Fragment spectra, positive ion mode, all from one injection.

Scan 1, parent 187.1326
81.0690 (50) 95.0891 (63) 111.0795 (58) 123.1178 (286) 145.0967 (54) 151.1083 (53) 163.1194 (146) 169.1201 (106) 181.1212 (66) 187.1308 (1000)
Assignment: Ion formula probably C10H19O3+. Retention time: 213 s.

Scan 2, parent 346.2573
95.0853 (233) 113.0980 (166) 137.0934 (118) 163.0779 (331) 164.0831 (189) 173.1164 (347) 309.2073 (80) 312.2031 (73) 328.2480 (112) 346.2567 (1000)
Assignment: Ion formula probably C18H36NO5+. This scan alone may not settle the call. Retention time: 213 s.

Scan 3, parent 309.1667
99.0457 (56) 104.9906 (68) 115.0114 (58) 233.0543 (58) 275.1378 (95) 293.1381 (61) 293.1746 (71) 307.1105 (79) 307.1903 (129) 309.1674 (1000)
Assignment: Ion formula probably C17H25O5+. This spectrum alone may not be enough to confirm it. Retention time: 214 s.

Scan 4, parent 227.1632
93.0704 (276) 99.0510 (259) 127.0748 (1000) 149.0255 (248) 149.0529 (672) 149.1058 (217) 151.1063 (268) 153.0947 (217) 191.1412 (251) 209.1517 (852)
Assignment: Ion formula probably C13H23O3+. Retention time: 214 s.

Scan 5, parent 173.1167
93.0731 (151) 95.0865 (1000) [C7H11+ loss of C2H6O3] 99.0515 (146) 109.1017 (179) [C8H13+ loss of CH2O2 + H2O] 113.0625 (142) 113.0990 (701) 119.0873 (201) [C9H11+ loss of 3 H2O] 137.0946 (551) [C9H13O+ loss of 2 H2O] 155.1091 (193) 173.1170 (366) [precursor]
Assignment: Likely formula C9H16O3 ([M+H]+, ion C9H17O3+). This scan alone may not settle the call. Retention time: 215 s.

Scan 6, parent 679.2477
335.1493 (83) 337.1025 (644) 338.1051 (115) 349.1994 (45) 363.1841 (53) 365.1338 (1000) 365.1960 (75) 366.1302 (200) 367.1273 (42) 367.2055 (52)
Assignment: Ion formula probably C35H35N8O5S+. This scan alone may not settle the call. Retention time: 217 s.
Possible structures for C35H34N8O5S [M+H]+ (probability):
  [C-]#[N+]C(=Cc1cc2c(s1)-c1ccc(N(C)CCOC(=O)NCc3ccc(COc4nc(N)nc5nc[nH]c45)cc3)cc1C2(C)C)C(=O)OC 18%
  COC(=O)C(C#N)=Cc1cc2c(s1)-c1ccc(N(C)CCOC(=O)NCc3ccc(COc4nc(N)nc5nc[nH]c45)cc3)cc1C2(C)C 10%
  none of these 72%

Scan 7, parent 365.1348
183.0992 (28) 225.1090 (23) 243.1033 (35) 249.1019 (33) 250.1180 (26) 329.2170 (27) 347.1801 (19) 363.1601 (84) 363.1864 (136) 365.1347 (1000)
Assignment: Ion formula probably C20H22NaO5+. Another ion of the same compound would help confirm this. Retention time: 219 s.

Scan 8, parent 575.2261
233.0448 (54) 233.0800 (115) 261.1022 (187) 337.1013 (492) [C18H18NaO5+] 338.1108 (134) 349.1854 (62) 365.1348 (1000) 365.1972 (66) 366.1394 (352) 367.1426 (62)
Assignment: Ion formula probably C31H36NaO9+. This scan alone may not settle the call. Retention time: 219 s.

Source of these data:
Source: Homo sapiens
Instrument: maXis
Study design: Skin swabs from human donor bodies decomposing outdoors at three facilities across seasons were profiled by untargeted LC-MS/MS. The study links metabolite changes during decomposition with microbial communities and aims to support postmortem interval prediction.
Extract: 80% methanol
Clinical group: deceased
Treatment: decomposition of donor body outdoors
Method: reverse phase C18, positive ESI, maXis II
Material: skin swab
Title: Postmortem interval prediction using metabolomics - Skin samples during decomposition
